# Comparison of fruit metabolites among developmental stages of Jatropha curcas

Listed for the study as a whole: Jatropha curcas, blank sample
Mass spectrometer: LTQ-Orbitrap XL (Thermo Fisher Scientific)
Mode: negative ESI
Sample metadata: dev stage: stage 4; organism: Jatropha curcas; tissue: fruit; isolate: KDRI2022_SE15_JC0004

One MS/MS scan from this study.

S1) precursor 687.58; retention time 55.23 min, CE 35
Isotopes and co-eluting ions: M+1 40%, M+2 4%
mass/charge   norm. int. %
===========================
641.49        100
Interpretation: Likely inorganic or metal-containing ion. A better scan would help confirm this.
